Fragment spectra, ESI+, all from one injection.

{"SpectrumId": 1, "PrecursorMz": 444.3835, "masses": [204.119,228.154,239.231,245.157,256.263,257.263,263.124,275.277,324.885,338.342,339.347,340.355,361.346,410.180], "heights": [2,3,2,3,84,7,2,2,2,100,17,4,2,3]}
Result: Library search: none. Formula candidates: C29H50NO2+ (47% of fragment height). The first would be C29H49NO2 as [M+H]+. Under C29H50NO2+: assigned ions: 338.342 C22H44NO+, 256.263 C16H34NO+. RT 9.9 min.

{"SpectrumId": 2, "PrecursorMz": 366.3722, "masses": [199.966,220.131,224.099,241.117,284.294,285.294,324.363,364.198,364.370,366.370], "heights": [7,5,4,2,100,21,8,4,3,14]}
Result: C24H48NO+; most likely C24H47NO as [M+H]+. No structure assigned. A better scan would help confirm this. Confidence 0.84. RT 10.0 min.
Chance of each structure for C24H47NO [M+H]+: 0.23 N-cyclohexyloctadecanamide, CCCCCCCCCCCCCCCCCC(=O)NC1CCCCC1; 0.77 something else
Assigned peaks: 284.294 = C18H38NO+; 324.363 = C22H46N+; 366.370 = C24H48NO+ (precursor)

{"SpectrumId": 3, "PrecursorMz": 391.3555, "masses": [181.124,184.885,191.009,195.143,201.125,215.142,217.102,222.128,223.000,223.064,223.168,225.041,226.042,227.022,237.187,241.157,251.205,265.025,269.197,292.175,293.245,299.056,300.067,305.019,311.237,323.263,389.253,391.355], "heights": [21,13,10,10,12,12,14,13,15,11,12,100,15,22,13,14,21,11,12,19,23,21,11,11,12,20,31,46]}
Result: Ion formula probably C26H47O2+. A better scan would help confirm this. Much of the strong signal is not assigned to this ion. RT 10.0 min.

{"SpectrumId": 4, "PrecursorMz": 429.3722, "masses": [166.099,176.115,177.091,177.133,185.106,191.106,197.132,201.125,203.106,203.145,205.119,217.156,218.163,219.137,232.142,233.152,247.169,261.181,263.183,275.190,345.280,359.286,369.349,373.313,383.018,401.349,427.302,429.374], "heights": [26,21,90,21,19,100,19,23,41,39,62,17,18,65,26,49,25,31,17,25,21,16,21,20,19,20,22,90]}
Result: Composition C29H49O2+; not identified further. RT 10.0 min.

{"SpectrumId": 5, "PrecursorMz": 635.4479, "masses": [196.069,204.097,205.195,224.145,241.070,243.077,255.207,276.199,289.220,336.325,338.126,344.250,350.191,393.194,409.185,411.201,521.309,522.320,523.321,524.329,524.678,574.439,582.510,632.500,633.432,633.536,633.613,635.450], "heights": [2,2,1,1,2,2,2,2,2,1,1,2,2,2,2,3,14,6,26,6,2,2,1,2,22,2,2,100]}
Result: Ion formula probably C35H64NaO8+. Another ion of the same compound would help confirm this. RT 10.2 min.

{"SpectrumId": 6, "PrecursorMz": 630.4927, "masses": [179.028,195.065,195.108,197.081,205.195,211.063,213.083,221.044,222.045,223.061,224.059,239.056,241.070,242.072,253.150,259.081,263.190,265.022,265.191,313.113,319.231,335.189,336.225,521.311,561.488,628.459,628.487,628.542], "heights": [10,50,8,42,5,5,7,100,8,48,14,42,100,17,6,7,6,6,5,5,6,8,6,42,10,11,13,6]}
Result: Ion formula probably C35H68NO8+. A better scan would help confirm this. Confidence 0.85. RT 10.2 min.
Assigned peaks: 195.065 = C10H11O4+; 197.081 = C10H13O4+; 205.195 = C15H25+; 221.044 = C11H9O5+; 223.061 = C11H11O5+; 239.056 = C11H11O6+; 241.070 = C11H13O6+; 259.081 = C11H15O7+

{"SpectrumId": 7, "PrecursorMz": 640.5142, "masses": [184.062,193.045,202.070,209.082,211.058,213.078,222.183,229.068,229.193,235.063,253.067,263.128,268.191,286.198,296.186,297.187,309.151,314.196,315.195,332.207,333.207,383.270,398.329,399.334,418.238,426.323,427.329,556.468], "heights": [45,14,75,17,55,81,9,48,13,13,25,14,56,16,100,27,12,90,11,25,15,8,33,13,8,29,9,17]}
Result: C37H70NO7+; most likely C37H69NO7 as [M+H]+. No structure assigned. Confidence 0.88. RT 10.3 min.
Assigned peaks: 202.070 = C8H12NO5+; 213.078 = C13H11NO2+•; 263.128 = C15H19O4+; 268.191 = C15H26NO3+; 296.186 = C16H26NO4+; 314.196 = C16H28NO5+; 315.195 = C20H27O3+; 332.207 = C16H30NO6+; 333.207 = C20H29O4+; 426.323 = C24H44NO5+

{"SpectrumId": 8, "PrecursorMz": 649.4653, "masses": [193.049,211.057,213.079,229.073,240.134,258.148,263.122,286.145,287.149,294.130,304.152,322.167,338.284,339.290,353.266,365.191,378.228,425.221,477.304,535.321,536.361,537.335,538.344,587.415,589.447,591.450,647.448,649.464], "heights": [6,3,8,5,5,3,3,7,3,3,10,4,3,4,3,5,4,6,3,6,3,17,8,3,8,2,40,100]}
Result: Ion formula probably C36H66NaO8+. Another ion of the same compound would help confirm this. RT 10.3 min.

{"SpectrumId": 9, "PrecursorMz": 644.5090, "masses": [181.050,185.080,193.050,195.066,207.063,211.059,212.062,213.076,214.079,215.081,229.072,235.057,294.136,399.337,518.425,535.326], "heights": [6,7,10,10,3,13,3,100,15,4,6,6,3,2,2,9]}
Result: Ion formula probably C36H70NO8+. A better scan would help confirm this. Confidence 0.69. RT 10.3 min.
Assigned peaks: 181.050 = C9H9O4+; 185.080 = C9H13O4+; 193.050 = C10H9O4+; 211.059 = C10H11O5+; 213.076 = C10H13O5+

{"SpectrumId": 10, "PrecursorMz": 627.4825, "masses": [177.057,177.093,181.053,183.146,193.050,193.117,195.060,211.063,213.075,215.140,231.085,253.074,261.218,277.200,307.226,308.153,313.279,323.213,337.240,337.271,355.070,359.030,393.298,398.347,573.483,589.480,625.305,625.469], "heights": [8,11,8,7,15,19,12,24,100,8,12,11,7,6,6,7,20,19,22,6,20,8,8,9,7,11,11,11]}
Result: Ion formula probably C36H67O8+. Another ion of the same compound would help confirm this. RT 10.3 min.

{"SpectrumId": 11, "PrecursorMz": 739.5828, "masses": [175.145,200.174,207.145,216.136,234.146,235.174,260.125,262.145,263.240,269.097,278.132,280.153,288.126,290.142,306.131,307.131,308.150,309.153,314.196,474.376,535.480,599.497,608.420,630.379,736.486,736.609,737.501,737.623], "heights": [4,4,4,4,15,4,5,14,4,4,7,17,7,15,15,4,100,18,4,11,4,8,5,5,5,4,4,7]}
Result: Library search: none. Formula candidates: C42H79N2O8+ (73% of fragment height). RT 10.3 min.

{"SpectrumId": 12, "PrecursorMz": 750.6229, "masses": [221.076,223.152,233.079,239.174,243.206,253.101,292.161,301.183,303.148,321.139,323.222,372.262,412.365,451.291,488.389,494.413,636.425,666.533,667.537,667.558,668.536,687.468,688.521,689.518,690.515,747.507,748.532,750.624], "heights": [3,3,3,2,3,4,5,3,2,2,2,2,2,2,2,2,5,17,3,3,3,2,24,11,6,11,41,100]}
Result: Ion formula probably C45H84NO7+. A better scan would help confirm this. RT 10.4 min.

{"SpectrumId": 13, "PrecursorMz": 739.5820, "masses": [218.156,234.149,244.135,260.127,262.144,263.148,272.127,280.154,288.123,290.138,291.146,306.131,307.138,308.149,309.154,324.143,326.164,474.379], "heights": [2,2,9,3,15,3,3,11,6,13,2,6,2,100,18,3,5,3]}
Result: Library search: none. Formula candidates: C42H79N2O8+ (87% of fragment height). RT 10.4 min.

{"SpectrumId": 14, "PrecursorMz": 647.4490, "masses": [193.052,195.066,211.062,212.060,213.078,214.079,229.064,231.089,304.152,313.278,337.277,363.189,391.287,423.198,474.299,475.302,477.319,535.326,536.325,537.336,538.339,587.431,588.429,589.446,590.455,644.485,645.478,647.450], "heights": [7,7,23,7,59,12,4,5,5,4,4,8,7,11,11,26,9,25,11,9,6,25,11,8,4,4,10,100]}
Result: Ion formula probably C36H64NaO8+. A better scan would help confirm this. RT 10.4 min.

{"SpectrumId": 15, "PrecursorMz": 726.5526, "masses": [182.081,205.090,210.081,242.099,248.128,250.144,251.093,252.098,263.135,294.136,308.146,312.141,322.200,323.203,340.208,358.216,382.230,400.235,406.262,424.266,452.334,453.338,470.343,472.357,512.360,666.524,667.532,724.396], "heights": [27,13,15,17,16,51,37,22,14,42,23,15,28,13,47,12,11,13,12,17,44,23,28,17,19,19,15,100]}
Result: Ion formula probably C41H76NO9+. A better scan would help confirm this. Confidence 0.63. RT 10.4 min.
Assigned peaks: 182.081 = C9H12NO3+; 248.128 = C14H18NO3+; 250.144 = C14H20NO3+; 251.093 = C16H13NO2+•; 322.200 = C18H28NO4+; 358.216 = C25H28NO+; 382.230 = C28H30O+•; 512.360 = C28H50NO7+

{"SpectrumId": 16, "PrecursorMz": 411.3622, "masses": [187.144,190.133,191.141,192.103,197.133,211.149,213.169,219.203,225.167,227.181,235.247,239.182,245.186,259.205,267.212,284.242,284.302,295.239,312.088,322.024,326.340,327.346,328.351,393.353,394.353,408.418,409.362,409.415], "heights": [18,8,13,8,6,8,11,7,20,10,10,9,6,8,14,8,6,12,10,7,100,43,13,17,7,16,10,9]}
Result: Composition C29H47O+; not identified further. A better scan would help confirm this. Much of the strong signal is not assigned to this ion. RT 10.5 min.

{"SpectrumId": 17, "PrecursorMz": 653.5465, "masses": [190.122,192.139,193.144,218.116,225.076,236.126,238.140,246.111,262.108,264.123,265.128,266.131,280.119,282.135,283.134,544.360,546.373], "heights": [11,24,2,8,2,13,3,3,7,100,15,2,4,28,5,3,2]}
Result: Ion formula probably C38H73N2O6+. Another ion of the same compound would help confirm this. Confidence 0.71. RT 10.5 min.
Assigned peaks: 190.122 = C12H16NO+; 192.139 = C12H18NO+; 218.116 = C13H16NO2+; 262.108 = C14H16NO4+; 264.123 = C14H18NO4+; 283.134 = C18H19O3+

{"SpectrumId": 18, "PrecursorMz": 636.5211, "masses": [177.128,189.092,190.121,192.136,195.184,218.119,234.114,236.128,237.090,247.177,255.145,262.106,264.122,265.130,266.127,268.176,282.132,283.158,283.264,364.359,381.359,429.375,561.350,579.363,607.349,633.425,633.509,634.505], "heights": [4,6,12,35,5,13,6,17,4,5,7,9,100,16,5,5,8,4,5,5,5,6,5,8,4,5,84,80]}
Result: Ion formula probably C38H70NO6+. A better scan would help confirm this. Confidence 0.76. RT 10.5 min.
Assigned peaks: 177.128 = C12H17O+; 236.128 = C13H18NO3+; 237.090 = C16H13O2+; 264.122 = C14H18NO4+; 265.130 = C14H19NO4+•; 268.176 = C11H26NO6+; 283.264 = C18H35O2+; 364.359 = C24H46NO+

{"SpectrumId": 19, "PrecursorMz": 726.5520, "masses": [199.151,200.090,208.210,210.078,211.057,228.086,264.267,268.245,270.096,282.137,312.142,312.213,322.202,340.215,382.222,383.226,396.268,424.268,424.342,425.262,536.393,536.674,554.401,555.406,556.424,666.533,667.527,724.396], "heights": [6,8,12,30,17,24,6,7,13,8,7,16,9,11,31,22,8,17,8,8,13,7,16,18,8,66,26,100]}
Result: Ion formula probably C41H76NO9+. A better scan would help confirm this. RT 10.5 min.

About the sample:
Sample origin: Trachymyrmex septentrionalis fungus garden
Mass spectrometer: maXis
Material: fungus garden
Method: C18 reversed phase, ESI, maXis Q-TOF
Extract: dichloromethane/methanol
Study: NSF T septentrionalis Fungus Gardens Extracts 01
